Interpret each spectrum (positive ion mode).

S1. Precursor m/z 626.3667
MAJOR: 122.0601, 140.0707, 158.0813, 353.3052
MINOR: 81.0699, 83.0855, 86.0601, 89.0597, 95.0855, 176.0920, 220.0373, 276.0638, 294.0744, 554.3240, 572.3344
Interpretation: Neutral losses: 3 H2O to 572.3344. Small ions: 158.0813 C7H12NO3+, 140.0707 C7H10NO2+, 122.0601 C7H8NO+. Formula candidates: C29H57NO11P+ (score 0.25, explains 100%). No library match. RT = 643 s

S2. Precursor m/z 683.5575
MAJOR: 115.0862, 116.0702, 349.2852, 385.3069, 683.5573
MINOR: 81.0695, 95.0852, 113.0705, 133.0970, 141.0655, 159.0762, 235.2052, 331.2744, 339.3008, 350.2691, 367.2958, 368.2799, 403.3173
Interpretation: Ion C39H75N2O7+, likely [M+H]+ of C39H74N2O7; structure open. Class: Carboxylic acids and derivatives. Confidence 0.86. RT = 648 s.
Peak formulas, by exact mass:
115.0862 C5H11N2O+
116.0702 C5H10NO2+
133.0970 C5H13N2O2+
141.0655 C6H9N2O2+
159.0762 C6H11N2O3+
339.3008 C20H39N2O2+
349.2852 C21H37N2O2+
350.2691 C21H36NO3+
367.2958 C21H39N2O3+
368.2799 C21H38NO4+
385.3069 C21H41N2O4+
403.3173 C21H43N2O5+
683.5573 C39H75N2O7+ precursor

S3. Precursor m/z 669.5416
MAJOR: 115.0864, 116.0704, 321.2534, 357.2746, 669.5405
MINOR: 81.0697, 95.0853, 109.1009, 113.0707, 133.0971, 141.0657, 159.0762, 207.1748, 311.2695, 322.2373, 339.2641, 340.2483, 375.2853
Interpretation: Formula candidates: C38H73N2O7+ (score 0.88, explains 100%). Top candidate: [M+H]+ of C38H72N2O7. Assuming C38H73N2O7+: main product ions: 375.2853 C19H39N2O5+, 357.2746 C19H37N2O4+, 340.2483 C19H34NO4+, 339.2641 C19H35N2O3+, 322.2373 C19H32NO3+, 321.2534 C19H33N2O2+, 311.2695 C18H35N2O2+, 159.0762 C6H11N2O3+, 141.0657 C6H9N2O2+, 133.0971 C5H13N2O2+, 116.0704 C5H10NO2+, 115.0864 C5H11N2O+, 95.0853 C7H11+. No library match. RT = 644 s

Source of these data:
Source: Burkholderia
Instrument: Orbitrap ID-X
Medium: M9
Extract: methanol pellet extraction
Method: Orbitrap ID-X LC-MS/MS
Project: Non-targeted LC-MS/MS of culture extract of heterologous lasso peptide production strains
